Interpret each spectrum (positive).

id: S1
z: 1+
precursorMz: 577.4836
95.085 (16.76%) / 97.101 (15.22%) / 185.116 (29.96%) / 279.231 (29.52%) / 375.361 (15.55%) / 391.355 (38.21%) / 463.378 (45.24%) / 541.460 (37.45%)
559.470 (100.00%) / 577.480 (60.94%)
Tentative composition C36H65O5+. A better scan would help confirm this.
Peak assignments: 95.085 C7H11+ | 97.101 C7H13+ | 185.116 C10H17O3+ | 279.231 C18H31O2+ | 375.361 C26H47O+ | 391.355 C26H47O2+ (loss of C10H18O3) | 463.378 C29H51O4+ (loss of C7H14O) | 541.460 C36H61O3+ (loss of 2 H2O) | 559.470 C36H63O4+ (loss of H2O) | 577.480 precursor

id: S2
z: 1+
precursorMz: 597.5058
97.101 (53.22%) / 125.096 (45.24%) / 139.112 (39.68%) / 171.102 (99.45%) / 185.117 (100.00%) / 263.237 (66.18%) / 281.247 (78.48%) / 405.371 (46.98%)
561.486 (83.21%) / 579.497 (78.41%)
Low-mass fragments fit 171.102 C9H15O3+, 139.112 C9H15O+, 125.096 C8H13O+, 97.101 C7H13+.

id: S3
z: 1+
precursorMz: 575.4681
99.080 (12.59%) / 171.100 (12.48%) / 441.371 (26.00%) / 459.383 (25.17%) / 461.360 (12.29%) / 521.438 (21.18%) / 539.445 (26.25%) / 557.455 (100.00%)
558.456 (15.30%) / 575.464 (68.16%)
Tentative composition C36H63O5+. A better scan would help confirm this.
Peak assignments: 99.080 C6H11O+ | 171.100 C9H15O3+ | 441.371 C30H49O2+ (loss of C6H14O3) | 459.383 C30H51O3+ (loss of C6H12O2) | 539.445 C36H59O3+ (loss of 2 H2O) | 557.455 C36H61O4+ (loss of H2O) | 575.464 precursor

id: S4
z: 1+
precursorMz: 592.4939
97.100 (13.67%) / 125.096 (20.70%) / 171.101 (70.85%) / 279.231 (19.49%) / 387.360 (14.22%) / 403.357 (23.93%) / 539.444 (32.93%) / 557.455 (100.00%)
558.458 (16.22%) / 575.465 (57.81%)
C36H66NO5+; most likely C36H62O5 as [M+NH4]+. No structure assigned.
Peak assignments: 97.100 C7H13+ | 125.096 C8H13O+ | 171.101 C9H15O3+ | 279.231 C18H31O2+ | 403.357 C27H47O2+ (loss of C9H19NO3) | 539.444 C36H59O3+ (loss of 2 H2O + NH3) | 557.455 C36H61O4+ (loss of H2O + NH3) | 575.465 C36H63O5+ (loss of NH3)

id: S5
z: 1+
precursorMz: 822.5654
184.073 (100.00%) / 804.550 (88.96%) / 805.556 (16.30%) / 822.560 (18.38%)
Likely the lipid PC 38:6;O (C46H80NO9P, [M+H]+).
Peak assignments: 184.073 C5H15NO4P+ | 804.550 C46H79NO8P+ (loss of H2O) | 822.560 precursor

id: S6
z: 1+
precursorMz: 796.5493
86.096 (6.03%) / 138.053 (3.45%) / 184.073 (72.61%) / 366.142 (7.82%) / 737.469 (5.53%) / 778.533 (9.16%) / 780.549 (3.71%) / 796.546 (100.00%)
Likely the lipid PC 36:5;O (C44H78NO9P, [M+H]+).
Peak assignments: 86.096 C5H12N+ | 184.073 C5H15NO4P+ | 796.546 precursor

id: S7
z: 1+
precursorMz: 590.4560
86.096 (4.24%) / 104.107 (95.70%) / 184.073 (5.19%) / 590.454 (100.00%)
A weak lead: LPC O-24:2, C32H64NO6P, [M+H]+.
Peak assignments: 86.096 C5H12N+ | 104.107 C5H14NO+ | 184.073 C5H15NO4P+ | 590.454 precursor

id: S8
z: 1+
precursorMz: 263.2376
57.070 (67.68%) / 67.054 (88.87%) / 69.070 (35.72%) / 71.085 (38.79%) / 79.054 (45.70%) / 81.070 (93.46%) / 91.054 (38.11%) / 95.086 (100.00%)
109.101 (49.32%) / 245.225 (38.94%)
Composition C18H31O+; not identified further.
Peak assignments: 57.070 C4H9+ | 67.054 C5H7+ (loss of C13H24O) | 69.070 C5H9+ (loss of C13H22O) | 71.085 C5H11+ (loss of C13H20O) | 79.054 C6H7+ (loss of C12H24O) | 81.070 C6H9+ (loss of C12H22O) | 91.054 C7H7+ (loss of C11H24O) | 95.086 C7H11+ (loss of C11H20O) | 109.101 C8H13+ (loss of C10H18O) | 245.225 C18H29+ (loss of H2O)

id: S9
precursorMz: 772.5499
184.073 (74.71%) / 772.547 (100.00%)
Likely the lipid PC 34:3;O (C42H78NO9P, [M+H]+).
Peak assignments: 184.073 C5H15NO4P+ | 772.547 precursor

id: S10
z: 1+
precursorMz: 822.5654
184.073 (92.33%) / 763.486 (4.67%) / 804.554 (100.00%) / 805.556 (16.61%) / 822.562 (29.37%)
Likely the lipid PC 38:6;O (C46H80NO9P, [M+H]+).
Peak assignments: 184.073 C5H15NO4P+ | 804.554 C46H79NO8P+ (loss of H2O) | 822.562 precursor

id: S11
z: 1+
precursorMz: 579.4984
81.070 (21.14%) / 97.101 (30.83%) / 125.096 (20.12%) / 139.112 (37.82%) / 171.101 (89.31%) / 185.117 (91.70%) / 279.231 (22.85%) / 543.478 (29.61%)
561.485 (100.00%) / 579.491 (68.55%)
Neutral losses: H2O to 561.485. Low-mass fragments fit 139.112 C9H15O+, 125.096 C8H13O+, 97.101 C7H13+, 81.070 C6H9+.

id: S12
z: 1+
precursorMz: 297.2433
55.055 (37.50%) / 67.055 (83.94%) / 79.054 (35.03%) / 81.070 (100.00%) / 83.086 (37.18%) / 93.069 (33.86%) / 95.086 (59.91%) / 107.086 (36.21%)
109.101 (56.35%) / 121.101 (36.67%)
A weak lead: FA 18:1;O2, C18H34O4, [M+H-H2O]+.
Peak assignments: 55.055 C4H7+ | 67.055 C5H7+ | 79.054 C6H7+ | 81.070 C6H9+ | 83.086 C6H11+ | 93.069 C7H9+ | 95.086 C7H11+ | 109.101 C8H13+ (loss of C10H20O3) | 121.101 C9H13+ (loss of C9H20O3)

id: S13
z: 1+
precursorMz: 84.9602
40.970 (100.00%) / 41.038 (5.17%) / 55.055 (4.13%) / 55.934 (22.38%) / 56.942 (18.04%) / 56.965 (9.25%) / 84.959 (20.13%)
Reads as inorganic or metal-containing ion.

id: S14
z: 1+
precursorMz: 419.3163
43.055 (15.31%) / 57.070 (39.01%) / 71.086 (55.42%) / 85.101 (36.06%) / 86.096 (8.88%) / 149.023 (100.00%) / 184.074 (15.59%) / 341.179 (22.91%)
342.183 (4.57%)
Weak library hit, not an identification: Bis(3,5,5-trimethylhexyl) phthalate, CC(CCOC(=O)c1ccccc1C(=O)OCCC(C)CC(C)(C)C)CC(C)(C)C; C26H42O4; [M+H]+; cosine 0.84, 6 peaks. Tentative formulas, best first: C26H43O4+ (54% of fragment height). The first would be C26H42O4 as [M+H]+. Assuming C26H43O4+: fragments: 149.023 C8H5O3+, 85.101 C6H13+, 71.086 C5H11+, 57.070 C4H9+, 43.055 C3H7+.

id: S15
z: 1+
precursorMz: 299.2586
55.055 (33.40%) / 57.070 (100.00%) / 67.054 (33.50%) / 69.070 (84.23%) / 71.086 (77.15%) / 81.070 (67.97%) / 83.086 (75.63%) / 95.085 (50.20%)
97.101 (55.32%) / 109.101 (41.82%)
C18H35O3+; most likely C18H34O3 as [M+H]+. No structure assigned. Class: Fatty Acyls.
Peak assignments: 55.055 C4H7+ | 57.070 C4H9+ | 67.054 C5H7+ | 69.070 C5H9+ | 71.086 C5H11+ | 81.070 C6H9+ | 83.086 C6H11+ | 95.085 C7H11+ | 97.101 C7H13+ | 109.101 C8H13+ (loss of C10H22O3)

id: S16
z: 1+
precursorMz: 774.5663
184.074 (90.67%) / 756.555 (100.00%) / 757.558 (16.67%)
C42H81NO9P+; most likely C42H80NO9P as [M+H]+. No structure assigned.
Peak assignments: 184.074 C5H15NO4P+ | 756.555 C42H79NO8P+ (loss of H2O)

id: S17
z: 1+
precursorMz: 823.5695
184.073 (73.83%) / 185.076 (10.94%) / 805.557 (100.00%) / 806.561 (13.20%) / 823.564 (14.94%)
Tentative composition C46H81NO9P+. What was isolated is the M+1 isotope of that ion.

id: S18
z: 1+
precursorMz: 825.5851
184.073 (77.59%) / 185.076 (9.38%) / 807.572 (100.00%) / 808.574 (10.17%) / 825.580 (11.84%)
Tentative composition C46H83NO9P+. What was isolated is the M+1 isotope of that ion.

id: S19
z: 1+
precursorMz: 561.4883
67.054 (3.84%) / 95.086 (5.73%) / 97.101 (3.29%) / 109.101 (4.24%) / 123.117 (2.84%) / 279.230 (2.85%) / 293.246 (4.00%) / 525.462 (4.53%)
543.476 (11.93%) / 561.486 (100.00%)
Tentative composition C36H65O4+.
Peak assignments: 67.054 C5H7+ | 95.086 C7H11+ | 97.101 C7H13+ | 109.101 C8H13+ | 123.117 C9H15+ | 543.476 C36H63O3+ (loss of H2O) | 561.486 precursor

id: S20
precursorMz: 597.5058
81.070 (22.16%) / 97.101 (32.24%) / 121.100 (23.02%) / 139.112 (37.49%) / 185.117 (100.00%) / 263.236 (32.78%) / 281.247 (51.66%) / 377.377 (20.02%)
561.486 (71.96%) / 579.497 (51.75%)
Low-mass fragments fit 139.112 C9H15O+, 97.101 C7H13+, 81.070 C6H9+.

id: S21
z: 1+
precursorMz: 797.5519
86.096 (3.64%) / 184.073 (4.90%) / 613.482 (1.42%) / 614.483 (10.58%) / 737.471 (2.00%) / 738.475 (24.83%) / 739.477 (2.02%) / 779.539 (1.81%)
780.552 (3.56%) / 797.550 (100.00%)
Neutral losses: C3H9N to 738.475. Low-mass fragments fit 86.096 C5H12N+.

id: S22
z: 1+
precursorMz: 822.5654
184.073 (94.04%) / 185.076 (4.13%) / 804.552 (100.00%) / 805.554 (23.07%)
Likely the lipid PC 38:6;O (C46H80NO9P, [M+H]+).
Peak assignments: 184.073 C5H15NO4P+ | 804.552 C46H79NO8P+ (loss of H2O)

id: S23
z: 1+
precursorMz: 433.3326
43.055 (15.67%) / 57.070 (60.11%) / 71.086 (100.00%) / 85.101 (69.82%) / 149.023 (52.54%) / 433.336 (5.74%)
C27H45O4+; most likely C27H44O4 as [M+H]+. No structure assigned.
Peak assignments: 43.055 C3H7+ | 57.070 C4H9+ | 71.086 C5H11+ | 85.101 C6H13+ | 149.023 C8H5O3+ | 433.336 precursor
Structure candidates for C27H44O4 [M+H]+, most likely first: 14% CC(C)CCCCCCCOC(=O)c1ccccc1C(=O)OCCCCCCC(C)C | 9% 2-O-decyl 1-O-nonyl benzene-1,2-dicarboxylate, CCCCCCCCCCOC(=O)c1ccccc1C(=O)OCCCCCCCCC | 77% not listed

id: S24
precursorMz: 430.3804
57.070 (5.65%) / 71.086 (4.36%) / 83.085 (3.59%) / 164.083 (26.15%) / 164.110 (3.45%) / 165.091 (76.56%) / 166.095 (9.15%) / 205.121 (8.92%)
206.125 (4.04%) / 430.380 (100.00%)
Low-mass fragments fit 165.091 C10H13O2+, 71.086 C5H11+, 57.070 C4H9+.

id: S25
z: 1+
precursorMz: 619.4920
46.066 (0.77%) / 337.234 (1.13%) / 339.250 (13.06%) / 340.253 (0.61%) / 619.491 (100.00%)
Tentative composition C36H68NaO6+.
Peak assignments: 337.234 C18H34NaO4+ | 339.250 C18H36NaO4+ | 619.491 precursor

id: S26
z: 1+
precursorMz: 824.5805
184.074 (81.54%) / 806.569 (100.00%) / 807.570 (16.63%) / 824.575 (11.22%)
Likely the lipid PC 38:5;O (C46H82NO9P, [M+H]+).
Peak assignments: 184.074 C5H15NO4P+ | 806.569 C46H81NO8P+ (loss of H2O) | 824.575 precursor

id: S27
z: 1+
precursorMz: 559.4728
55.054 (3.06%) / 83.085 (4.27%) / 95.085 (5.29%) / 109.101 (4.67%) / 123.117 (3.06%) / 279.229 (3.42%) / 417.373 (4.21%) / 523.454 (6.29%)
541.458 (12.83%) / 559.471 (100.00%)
Tentative composition C36H63O4+. Another ion of the same compound would help confirm this.

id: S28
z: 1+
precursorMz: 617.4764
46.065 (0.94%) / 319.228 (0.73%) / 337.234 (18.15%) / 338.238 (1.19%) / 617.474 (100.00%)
C36H66NaO6+; most likely C36H66O6 as [M+Na]+. No structure assigned.
Peak assignments: 337.234 C18H34NaO4+ | 617.474 precursor

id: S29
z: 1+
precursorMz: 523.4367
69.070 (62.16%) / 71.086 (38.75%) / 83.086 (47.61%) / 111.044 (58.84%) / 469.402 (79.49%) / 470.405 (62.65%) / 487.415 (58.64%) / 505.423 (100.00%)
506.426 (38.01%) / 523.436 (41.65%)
Tentative composition C32H59O5+.
Peak assignments: 69.070 C5H9+ | 71.086 C5H11+ | 83.086 C6H11+ | 111.044 C6H7O2+ | 469.402 C32H53O2+ (loss of 3 H2O) | 487.415 C32H55O3+ (loss of 2 H2O) | 505.423 C32H57O4+ (loss of H2O) | 523.436 precursor

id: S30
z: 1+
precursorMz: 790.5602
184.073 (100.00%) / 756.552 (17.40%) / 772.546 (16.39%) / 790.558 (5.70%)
C42H81NO10P+; most likely C42H80NO10P as [M+H]+. No structure assigned.
Peak assignments: 184.073 C5H15NO4P+ | 772.546 C42H79NO9P+ (loss of H2O) | 790.558 precursor

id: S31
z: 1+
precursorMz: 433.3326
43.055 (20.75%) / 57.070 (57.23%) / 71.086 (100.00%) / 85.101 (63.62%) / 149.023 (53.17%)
C27H45O4+; most likely C27H44O4 as [M+H]+. No structure assigned.
Peak assignments: 43.055 C3H7+ | 57.070 C4H9+ | 71.086 C5H11+ | 85.101 C6H13+ | 149.023 C8H5O3+
Structure candidates for C27H44O4 [M+H]+, most likely first: 14% CC(C)CCCCCCCOC(=O)c1ccccc1C(=O)OCCCCCCC(C)C | 9% 2-O-decyl 1-O-nonyl benzene-1,2-dicarboxylate, CCCCCCCCCCOC(=O)c1ccccc1C(=O)OCCCCCCCCC | 77% not listed

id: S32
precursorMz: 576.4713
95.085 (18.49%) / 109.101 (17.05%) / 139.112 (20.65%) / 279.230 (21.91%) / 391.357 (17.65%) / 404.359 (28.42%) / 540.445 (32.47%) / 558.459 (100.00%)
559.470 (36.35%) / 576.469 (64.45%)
Composition C36H63O5+; not identified further. What was isolated is the M+1 isotope of that ion.

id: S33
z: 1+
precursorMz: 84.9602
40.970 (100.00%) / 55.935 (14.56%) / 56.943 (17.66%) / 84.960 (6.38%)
Reads as inorganic or metal-containing ion.

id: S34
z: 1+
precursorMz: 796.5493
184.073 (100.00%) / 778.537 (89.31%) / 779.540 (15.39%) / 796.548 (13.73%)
Likely the lipid PC 36:5;O (C44H78NO9P, [M+H]+).
Peak assignments: 184.073 C5H15NO4P+ | 778.537 C44H77NO8P+ (loss of H2O) | 796.548 precursor

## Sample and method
Sample origin: Homo sapiens
Instrument: 6545 Q-TOF LC/MS
Dose: 25 uL injection
Project: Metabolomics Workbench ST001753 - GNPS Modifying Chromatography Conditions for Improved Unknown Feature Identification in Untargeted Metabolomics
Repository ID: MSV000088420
